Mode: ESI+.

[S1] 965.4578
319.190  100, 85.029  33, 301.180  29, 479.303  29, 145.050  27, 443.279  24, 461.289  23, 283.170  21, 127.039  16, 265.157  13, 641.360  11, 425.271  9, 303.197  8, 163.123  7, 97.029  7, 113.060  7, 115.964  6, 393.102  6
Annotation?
Fragments with one fitting formula: 163.123 C10H15N2+, 145.050 C6H9O4+, 127.039 C6H7O3+, 113.060 C6H9O2+. No formula scored well. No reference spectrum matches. Observed at 4.1 min.

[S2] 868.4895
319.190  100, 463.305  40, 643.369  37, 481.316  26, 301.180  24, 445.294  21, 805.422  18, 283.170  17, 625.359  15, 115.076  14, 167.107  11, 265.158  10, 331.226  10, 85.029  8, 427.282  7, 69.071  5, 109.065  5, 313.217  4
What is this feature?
Fragments with one fitting formula: 115.076 C6H11O2+, 85.029 C4H5O2+. No formula scored well. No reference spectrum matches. Observed at 4.1 min.

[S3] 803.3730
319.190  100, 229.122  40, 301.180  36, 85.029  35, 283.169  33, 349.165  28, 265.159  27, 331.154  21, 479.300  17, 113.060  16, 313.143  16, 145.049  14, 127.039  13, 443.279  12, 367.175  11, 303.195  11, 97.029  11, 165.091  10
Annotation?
Fragments with one fitting formula: 145.049 C6H9O4+, 127.039 C6H7O3+, 113.060 C6H9O2+, 97.029 C5H5O2+. No formula scored well. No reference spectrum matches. Observed at 4.0 min.

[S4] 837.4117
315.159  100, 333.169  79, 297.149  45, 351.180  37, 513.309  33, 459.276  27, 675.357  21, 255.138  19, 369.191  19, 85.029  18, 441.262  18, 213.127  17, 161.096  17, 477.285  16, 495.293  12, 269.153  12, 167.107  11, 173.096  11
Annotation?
Tentative composition C39H65O19+. Observed at 4.0 min.
Peaks: 85.029 = C4H5O2+; 161.096 = C11H13O+; 167.107 = C10H15O2+; 173.096 = C12H13O+; 213.127 = C15H17O+; 255.138 = C17H19O2+; 269.153 = C18H21O2+; 297.149 = C19H21O3+; 315.159 = C19H23O4+; 333.169 = C19H25O5+; 351.180 = C19H27O6+; 369.191 = C19H29O7+; 477.285 = C27H41O7+

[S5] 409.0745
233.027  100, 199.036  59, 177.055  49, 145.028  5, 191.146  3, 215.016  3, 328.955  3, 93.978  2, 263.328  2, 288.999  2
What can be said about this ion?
Likely O-Feruloylgalactaric acid, COc1cc(C=CC(=O)OC(C(=O)O)C(O)C(O)C(O)C(=O)O)ccc1O (C16H18O11, [M+Na]+). Class: Organooxygen compounds. Observed at 3.8 min.
Ranked candidates for C16H18O11 [M+Na]+: 0.82 O-Feruloylgalactaric acid, COc1cc(C=CC(=O)OC(C(=O)O)C(O)C(O)C(O)C(=O)O)ccc1O; 0.18 other
Peaks: 145.028 = C9H5O2+; 177.055 = C10H9O3+ feruloyl acylium; 199.036 = C10H8NaO3+; 233.027 = C6H10NaO8+

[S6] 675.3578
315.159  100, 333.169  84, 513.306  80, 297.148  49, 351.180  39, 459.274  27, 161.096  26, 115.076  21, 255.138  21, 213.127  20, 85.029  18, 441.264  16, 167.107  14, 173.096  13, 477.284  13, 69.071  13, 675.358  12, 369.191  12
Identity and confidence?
Losses from the precursor: C6H10O5 to 513.306. Fragments with one fitting formula: 167.107 C10H15O2+, 115.076 C6H11O2+. Formula candidates: C37H57O7P2+ 0.16. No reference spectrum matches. Observed at 4.1 min.

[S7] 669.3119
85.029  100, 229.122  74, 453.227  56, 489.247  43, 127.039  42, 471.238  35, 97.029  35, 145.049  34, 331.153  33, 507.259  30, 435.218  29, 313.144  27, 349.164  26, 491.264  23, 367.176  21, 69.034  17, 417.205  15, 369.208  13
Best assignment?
Tentative composition C33H49O14+. Observed at 4.0 min.
Peaks: 69.034 = C4H5O+; 85.029 = C4H5O2+; 97.029 = C5H5O2+; 127.039 = C6H7O3+; 145.049 = C6H9O4+; 229.122 = C15H17O2+; 313.144 = C19H21O4+; 331.153 = C19H23O5+; 349.164 = C19H25O6+; 367.176 = C19H27O7+; 471.238 = C27H35O7+; 489.247 = C27H37O8+; 491.264 = C27H39O8+; 507.259 = C27H39O9+

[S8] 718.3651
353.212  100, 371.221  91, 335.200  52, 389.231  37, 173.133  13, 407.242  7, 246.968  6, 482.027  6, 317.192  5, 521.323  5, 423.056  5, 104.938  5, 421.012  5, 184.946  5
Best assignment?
C34H56NO15+; most likely C34H52O15 as [M+NH4]+. No structure assigned. Class: Steroids and steroid derivatives. Observed at 3.7 min.
Ranked candidates for C34H52O15 [M+NH4]+: 0.12 CC12CCC(OC3OC(CO)C(OC4OCC(O)C(O)C4O)C(O)C3O)CC1(O)CCC1C2C(O)CC2(C)C(C3=CC(=O)OC3)CCC12O; 0.88 other
Peaks: 173.133 = C13H17+; 335.200 = C23H27O2+; 353.212 = C23H29O3+; 371.221 = C23H31O4+

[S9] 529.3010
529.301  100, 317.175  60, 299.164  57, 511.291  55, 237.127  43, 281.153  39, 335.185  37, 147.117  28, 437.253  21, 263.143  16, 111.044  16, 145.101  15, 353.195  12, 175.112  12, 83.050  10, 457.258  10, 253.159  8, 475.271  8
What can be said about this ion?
Tentative composition C27H45O10+. Observed at 3.9 min.
Peaks: 83.050 = C5H7O+; 111.044 = C6H7O2+; 145.101 = C11H13+; 147.117 = C11H15+; 175.112 = C12H15O+; 237.127 = C17H17O+; 253.159 = C18H21O+; 263.143 = C19H19O+; 281.153 = C19H21O2+; 335.185 = C19H27O5+; 353.195 = C19H29O6+; 437.253 = C24H37O7+; 457.258 = C27H37O6+; 475.271 = C27H39O7+; 511.291 = C27H43O9+; 529.301 = C27H45O10+ precursor

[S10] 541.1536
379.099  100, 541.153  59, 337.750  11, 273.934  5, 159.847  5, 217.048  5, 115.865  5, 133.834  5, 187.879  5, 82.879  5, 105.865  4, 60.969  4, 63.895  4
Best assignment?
Tentative composition C22H30NaO14+. Observed at 2.0 min.
Peaks: 217.048 = C10H10NaO4+; 379.099 = C16H20NaO9+; 541.153 = C22H30NaO14+ precursor

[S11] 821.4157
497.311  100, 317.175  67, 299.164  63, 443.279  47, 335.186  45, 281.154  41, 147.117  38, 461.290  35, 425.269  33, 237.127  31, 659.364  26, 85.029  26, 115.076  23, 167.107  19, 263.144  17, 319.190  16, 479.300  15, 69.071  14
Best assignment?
C39H65O18+; most likely C39H64O18 as [M+H]+. No structure assigned. Observed at 4.1 min.
Peaks: 69.071 = C5H9+; 85.029 = C4H5O2+; 115.076 = C6H11O2+; 147.117 = C11H15+; 167.107 = C10H15O2+; 237.127 = C17H17O+; 263.144 = C19H19O+; 281.154 = C19H21O2+; 299.164 = C19H23O3+; 317.175 = C19H25O4+; 319.190 = C19H27O4+; 335.186 = C19H27O5+; 425.269 = C27H37O4+; 443.279 = C27H39O5+; 461.290 = C27H41O6+; 479.300 = C27H43O7+; 497.311 = C27H45O8+; 659.364 = C33H55O13+

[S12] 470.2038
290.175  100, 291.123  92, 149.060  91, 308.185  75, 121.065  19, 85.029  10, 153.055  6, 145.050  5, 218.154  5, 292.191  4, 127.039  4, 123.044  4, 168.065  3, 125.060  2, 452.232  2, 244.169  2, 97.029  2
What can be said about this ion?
Fragments with one fitting formula: 153.055 C8H9O3+, 145.050 C6H9O4+, 121.065 C8H9O+. Formula candidates: C22H32NO10+ 0.13. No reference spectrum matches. Observed at 1.9 min.

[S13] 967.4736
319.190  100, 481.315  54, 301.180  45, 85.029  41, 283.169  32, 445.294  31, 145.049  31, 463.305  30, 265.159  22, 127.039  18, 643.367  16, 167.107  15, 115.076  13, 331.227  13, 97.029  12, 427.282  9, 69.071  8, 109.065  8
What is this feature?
Tentative composition C45H75O22+. Observed at 4.1 min.
Peaks: 69.071 = C5H9+; 85.029 = C4H5O2+; 97.029 = C5H5O2+; 109.065 = C7H9O+; 115.076 = C6H11O2+; 127.039 = C6H7O3+; 145.049 = C6H9O4+; 167.107 = C10H15O2+; 265.159 = C19H21O+; 283.169 = C19H23O2+; 301.180 = C19H25O3+; 319.190 = C19H27O4+; 331.227 = C21H31O3+; 445.294 = C27H41O5+; 463.305 = C27H43O6+; 481.315 = C27H45O7+

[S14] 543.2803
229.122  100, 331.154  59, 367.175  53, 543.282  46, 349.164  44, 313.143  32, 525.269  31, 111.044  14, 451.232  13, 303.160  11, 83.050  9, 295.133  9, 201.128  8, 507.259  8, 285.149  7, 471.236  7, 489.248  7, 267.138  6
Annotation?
C27H43O11+; most likely C27H42O11 as [M+H]+. No structure assigned. Observed at 4.0 min.
Peaks: 83.050 = C5H7O+; 111.044 = C6H7O2+; 201.128 = C14H17O+; 229.122 = C15H17O2+; 267.138 = C18H19O2+; 285.149 = C18H21O3+; 295.133 = C19H19O3+; 303.160 = C18H23O4+; 349.164 = C19H25O6+; 367.175 = C19H27O7+; 451.232 = C24H35O8+; 489.248 = C27H37O8+; 507.259 = C27H39O9+; 525.269 = C27H41O10+; 543.282 = C27H43O11+ precursor

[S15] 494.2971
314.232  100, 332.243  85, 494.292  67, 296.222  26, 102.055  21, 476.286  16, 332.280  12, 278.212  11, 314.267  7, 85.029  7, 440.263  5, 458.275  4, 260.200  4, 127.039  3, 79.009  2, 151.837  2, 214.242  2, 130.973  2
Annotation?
Losses from the precursor: H2O to 476.286, C6H10O5 to 332.243, C6H12O6 to 314.232. Formula candidates: C23H44NO10+ 0.84. If right, neutral C23H43NO10, [M+H]+. Assuming C23H44NO10+: fragments: 476.286 C23H42NO9+, 458.275 C23H40NO8+, 332.280 C18H38NO4+, 332.243 C17H34NO5+, 314.232 C17H32NO4+, 296.222 C17H30NO3+, 102.055 C4H8NO2+, 85.029 C4H5O2+. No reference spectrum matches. Observed at 4.0 min.

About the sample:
Organism or sample type: Rohdea japonica
Instrument: Orbitrap Fusion
Material: leaf
Setting: botanical garden, adult live plants
Study: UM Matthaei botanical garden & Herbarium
Tags: Plant peptides
